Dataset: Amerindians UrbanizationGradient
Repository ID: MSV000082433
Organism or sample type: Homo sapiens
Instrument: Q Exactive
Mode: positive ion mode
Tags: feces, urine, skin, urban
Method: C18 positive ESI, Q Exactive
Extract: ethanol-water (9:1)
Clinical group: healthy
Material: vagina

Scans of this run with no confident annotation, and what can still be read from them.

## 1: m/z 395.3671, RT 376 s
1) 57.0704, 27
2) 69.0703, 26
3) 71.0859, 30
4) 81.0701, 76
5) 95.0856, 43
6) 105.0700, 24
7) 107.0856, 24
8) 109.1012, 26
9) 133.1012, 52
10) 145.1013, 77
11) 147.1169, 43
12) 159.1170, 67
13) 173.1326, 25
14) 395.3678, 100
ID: C29H47+; most likely C29H50O2 as [M+H-2H2O]+. No structure assigned. Likely class: Steroids and steroid derivatives.

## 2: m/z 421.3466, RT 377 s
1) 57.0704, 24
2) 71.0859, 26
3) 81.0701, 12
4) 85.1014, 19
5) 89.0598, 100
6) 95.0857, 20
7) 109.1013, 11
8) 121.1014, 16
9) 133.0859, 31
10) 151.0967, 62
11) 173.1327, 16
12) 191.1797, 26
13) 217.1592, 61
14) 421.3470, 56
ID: Ion formula C30H45O+; adduct and structure open. This scan alone may not settle the call.

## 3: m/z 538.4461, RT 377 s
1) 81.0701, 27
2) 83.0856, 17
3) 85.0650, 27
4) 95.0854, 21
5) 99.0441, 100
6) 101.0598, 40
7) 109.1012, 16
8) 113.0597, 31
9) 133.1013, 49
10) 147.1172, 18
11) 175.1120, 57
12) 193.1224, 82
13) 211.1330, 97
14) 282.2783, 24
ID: Ion formula probably C32H60NO5+. This scan alone may not settle the call.

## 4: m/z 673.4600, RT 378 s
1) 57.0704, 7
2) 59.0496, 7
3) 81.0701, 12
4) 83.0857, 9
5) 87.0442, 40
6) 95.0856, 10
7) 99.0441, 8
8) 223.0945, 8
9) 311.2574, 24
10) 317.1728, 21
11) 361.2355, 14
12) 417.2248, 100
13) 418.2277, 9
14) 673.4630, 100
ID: Ion formula probably C38H66NaO8+. Another ion of the same compound would help confirm this.

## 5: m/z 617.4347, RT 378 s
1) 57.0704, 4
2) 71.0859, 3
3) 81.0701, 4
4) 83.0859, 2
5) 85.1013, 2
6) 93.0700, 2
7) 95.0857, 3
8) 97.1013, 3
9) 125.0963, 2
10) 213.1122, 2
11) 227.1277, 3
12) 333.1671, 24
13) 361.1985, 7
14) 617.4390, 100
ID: Ion formula probably C35H62NaO7+. This scan alone may not settle the call.

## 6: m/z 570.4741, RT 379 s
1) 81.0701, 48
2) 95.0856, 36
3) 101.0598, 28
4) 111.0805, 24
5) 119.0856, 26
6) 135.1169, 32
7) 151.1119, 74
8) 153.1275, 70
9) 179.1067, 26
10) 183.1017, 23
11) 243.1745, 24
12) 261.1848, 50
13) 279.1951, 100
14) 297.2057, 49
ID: Ion formula probably C33H64NO6+.

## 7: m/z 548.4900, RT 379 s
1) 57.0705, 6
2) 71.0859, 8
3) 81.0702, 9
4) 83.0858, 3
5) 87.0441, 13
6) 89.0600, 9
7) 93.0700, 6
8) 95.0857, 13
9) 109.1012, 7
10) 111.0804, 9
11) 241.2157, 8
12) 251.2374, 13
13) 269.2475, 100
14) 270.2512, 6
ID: Candidate ion formulas, none certain: C31H66NO6+ 0.31. Small ions: 95.0857 C7H11+, 89.0600 C4H9O2+, 87.0441 C4H7O2+, 81.0702 C6H9+, 71.0859 C5H11+.

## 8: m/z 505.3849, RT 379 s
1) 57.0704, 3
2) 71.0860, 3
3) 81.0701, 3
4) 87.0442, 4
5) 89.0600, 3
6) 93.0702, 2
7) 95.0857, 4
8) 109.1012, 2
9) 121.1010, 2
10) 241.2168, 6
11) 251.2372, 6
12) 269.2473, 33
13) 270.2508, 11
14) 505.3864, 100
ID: Small ions: 95.0857 C7H11+, 87.0442 C4H7O2+, 81.0701 C6H9+, 71.0860 C5H11+, 57.0704 C4H9+.

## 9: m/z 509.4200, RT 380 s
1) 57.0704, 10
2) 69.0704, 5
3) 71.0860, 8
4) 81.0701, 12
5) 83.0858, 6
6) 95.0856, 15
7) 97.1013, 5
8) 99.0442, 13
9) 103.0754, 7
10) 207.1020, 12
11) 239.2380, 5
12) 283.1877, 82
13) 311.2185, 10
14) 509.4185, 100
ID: Small ions: 95.0856 C7H11+, 83.0858 C6H11+, 81.0701 C6H9+, 71.0860 C5H11+, 57.0704 C4H9+.

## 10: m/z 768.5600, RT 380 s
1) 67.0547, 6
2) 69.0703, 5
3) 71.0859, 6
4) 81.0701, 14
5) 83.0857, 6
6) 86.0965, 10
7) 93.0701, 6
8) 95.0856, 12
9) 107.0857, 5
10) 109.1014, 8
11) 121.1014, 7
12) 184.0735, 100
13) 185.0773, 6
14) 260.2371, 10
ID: Small ions: 109.1014 C8H13+, 95.0856 C7H11+, 86.0965 C5H12N+, 81.0701 C6H9+, 67.0547 C5H7+.

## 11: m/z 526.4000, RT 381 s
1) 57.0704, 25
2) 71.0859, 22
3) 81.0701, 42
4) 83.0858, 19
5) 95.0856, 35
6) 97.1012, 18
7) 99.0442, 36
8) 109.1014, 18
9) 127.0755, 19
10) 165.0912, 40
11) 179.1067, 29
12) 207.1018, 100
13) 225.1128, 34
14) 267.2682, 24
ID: Candidate ion formulas, none certain: C32H52N3O3+ 0.12. Small ions: 95.0856 C7H11+, 83.0858 C6H11+, 81.0701 C6H9+, 71.0859 C5H11+, 57.0704 C4H9+.

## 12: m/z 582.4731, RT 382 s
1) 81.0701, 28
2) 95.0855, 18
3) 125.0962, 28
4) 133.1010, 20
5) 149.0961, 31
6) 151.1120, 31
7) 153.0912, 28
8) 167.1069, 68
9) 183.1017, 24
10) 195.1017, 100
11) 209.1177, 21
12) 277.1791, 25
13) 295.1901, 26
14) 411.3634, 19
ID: Candidate ion formulas, none certain: C34H64NO6+ 0.80. The first would be C34H60O6 as [M+NH4]+. Small ions: 151.1120 C10H15O+, 95.0855 C7H11+, 81.0701 C6H9+.

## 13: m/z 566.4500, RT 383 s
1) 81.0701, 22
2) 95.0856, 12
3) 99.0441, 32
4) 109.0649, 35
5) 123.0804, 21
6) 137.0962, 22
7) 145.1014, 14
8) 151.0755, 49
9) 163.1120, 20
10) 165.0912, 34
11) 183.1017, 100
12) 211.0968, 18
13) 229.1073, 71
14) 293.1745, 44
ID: Small ions: 163.1120 C11H15O+, 145.1014 C11H13+, 95.0856 C7H11+, 81.0701 C6H9+.

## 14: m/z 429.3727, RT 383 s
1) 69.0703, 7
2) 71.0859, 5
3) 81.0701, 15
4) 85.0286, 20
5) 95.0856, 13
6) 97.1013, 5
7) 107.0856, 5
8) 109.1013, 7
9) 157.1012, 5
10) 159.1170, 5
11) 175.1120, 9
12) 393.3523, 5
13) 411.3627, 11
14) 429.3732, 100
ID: [M+H]+ of C29H48O2; a weak lead is CCC(CCC(C)C1CCC2C3C(=O)C=C4CC(O)CCC4(C)C3CCC12C)C(C)C or something close to it. Likely class: Steroids and steroid derivatives.
Ranked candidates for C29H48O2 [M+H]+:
- CCC(CCC(C)C1CCC2C3C(=O)C=C4CC(O)CCC4(C)C3CCC12C)C(C)C: 0.39
- Stigmastane-3,6-dione, CCC(CCC(C)C1CCC2C3CC(=O)C4CC(=O)CCC4(C)C3CCC12C)C(C)C: 0.08
- CCC(CCC(C)C1CCC2C3C(C=O)=C4CC(O)CCC4(C)C3CCC12C)C(C)C: 0.04
- CCC(CCC(C)C1CCC2C3C(=O)C(=O)C4CCCCC4(C)C3CCC12C)C(C)C: 0.03
- something else: 0.46

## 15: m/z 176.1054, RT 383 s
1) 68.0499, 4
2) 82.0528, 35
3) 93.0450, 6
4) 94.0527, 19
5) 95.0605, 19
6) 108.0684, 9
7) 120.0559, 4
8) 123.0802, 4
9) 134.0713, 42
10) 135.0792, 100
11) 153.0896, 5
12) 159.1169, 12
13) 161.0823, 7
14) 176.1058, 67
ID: Unknown.

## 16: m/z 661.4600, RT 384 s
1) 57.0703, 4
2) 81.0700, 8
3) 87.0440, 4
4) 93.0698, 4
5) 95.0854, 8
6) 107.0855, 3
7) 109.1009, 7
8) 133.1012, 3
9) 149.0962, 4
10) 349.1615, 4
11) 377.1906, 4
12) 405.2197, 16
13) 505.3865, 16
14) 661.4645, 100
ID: Small ions: 109.1009 C8H13+, 95.0854 C7H11+, 87.0440 C4H7O2+, 81.0700 C6H9+, 57.0703 C4H9+.

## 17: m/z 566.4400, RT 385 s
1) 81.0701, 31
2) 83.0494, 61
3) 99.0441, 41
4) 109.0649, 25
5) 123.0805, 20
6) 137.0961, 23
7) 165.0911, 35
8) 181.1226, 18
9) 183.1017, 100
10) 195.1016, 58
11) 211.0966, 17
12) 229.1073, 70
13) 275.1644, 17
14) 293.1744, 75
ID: Ion formula probably C33H60NO6+. Another ion of the same compound would help confirm this.

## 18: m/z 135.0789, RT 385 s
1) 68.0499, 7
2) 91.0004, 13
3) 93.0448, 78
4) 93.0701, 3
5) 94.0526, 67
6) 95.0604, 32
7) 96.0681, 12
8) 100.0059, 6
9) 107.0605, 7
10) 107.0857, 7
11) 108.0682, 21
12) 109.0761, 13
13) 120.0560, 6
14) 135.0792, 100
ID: Precursor loses HCN to 108.0682. Small ions: 107.0857 C8H11+, 107.0605 C6H7N2+, 95.0604 C5H7N2+, 93.0448 C5H5N2+, 68.0499 C4H6N+.

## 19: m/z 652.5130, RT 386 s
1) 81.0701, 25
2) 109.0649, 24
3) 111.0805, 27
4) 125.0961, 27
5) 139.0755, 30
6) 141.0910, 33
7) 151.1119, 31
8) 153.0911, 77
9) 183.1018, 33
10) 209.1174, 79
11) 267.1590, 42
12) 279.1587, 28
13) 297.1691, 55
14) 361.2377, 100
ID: C38H70NO7+; most likely C38H66O7 as [M+NH4]+. No structure assigned.

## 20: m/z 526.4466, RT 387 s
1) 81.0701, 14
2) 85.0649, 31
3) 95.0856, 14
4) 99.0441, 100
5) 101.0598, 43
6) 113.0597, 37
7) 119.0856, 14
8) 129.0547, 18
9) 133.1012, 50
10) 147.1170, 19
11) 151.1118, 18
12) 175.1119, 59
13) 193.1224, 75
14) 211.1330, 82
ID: Candidate ion formulas, none certain: C31H60NO5+ 0.86. Small ions: 147.1170 C11H15+, 119.0856 C9H11+, 95.0856 C7H11+, 81.0701 C6H9+.

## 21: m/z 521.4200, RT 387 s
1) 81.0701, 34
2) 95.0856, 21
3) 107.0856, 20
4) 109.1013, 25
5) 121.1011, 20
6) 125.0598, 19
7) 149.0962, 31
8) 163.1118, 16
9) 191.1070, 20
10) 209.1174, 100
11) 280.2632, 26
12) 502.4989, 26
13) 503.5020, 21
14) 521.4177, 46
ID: Candidate ion formulas, none certain: C32H57O5+ 0.59. Small ions: 109.1013 C8H13+, 107.0856 C8H11+, 95.0856 C7H11+, 81.0701 C6H9+.

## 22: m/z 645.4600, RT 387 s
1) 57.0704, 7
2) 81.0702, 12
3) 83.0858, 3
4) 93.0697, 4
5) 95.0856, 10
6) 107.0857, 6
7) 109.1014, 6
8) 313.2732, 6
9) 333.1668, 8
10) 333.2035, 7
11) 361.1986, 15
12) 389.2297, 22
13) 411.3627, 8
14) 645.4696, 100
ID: Small ions: 109.1014 C8H13+, 107.0857 C8H11+, 95.0856 C7H11+, 81.0702 C6H9+, 57.0704 C4H9+.

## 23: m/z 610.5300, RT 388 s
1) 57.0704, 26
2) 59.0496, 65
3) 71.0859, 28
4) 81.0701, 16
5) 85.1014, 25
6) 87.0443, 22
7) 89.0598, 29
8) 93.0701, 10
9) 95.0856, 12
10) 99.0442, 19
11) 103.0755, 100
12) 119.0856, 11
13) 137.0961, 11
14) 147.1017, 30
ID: Small ions: 89.0598 C4H9O2+, 85.1014 C6H13+, 71.0859 C5H11+, 59.0496 C3H7O+, 57.0704 C4H9+.

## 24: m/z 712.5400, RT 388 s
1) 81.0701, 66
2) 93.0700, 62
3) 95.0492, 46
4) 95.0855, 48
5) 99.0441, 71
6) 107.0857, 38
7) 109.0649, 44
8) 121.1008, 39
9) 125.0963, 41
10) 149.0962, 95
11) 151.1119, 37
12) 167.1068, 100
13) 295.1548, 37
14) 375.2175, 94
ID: Candidate ion formulas, none certain: C40H74NO9+ 0.19. Small ions: 107.0857 C8H11+, 95.0855 C7H11+, 93.0700 C7H9+, 81.0701 C6H9+.

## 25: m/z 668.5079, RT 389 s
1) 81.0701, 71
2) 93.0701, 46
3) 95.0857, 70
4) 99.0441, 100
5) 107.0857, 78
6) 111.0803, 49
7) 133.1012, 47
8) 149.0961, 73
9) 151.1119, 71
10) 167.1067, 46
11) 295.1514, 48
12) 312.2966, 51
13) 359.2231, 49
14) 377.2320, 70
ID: Ion formula probably C38H70NO8+.

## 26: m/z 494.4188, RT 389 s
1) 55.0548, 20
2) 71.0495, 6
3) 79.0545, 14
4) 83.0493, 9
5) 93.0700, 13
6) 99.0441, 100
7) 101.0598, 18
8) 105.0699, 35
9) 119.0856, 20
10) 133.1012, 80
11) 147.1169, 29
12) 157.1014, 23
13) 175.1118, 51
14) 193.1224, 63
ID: C30H56NO4+; most likely C30H52O4 as [M+NH4]+. No structure assigned.

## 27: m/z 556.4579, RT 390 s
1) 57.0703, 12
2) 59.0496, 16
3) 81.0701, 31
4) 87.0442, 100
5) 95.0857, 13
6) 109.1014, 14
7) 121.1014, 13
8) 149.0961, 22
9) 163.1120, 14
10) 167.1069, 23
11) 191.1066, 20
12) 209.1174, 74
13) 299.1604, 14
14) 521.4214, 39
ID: C32H62NO6+; most likely C32H58O6 as [M+NH4]+. No structure assigned.

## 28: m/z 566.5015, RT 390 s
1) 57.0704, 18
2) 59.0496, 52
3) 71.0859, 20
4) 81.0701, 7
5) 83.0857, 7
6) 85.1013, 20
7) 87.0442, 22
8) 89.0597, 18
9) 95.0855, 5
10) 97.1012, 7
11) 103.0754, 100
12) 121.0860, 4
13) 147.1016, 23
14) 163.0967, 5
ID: Ion formula probably C31H68NO7+.
Ranked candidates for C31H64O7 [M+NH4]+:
- CCCCCCCCCCCCCCCCCCOCCOCCOCCOCCOCCOCCOC: 0.28
- something else: 0.72

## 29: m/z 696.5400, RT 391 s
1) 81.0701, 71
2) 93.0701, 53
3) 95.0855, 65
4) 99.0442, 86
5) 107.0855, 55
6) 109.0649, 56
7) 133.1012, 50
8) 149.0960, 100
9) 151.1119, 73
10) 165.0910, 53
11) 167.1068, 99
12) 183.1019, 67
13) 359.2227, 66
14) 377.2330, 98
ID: Ion formula probably C40H74NO8+. Another ion of the same compound would help confirm this.
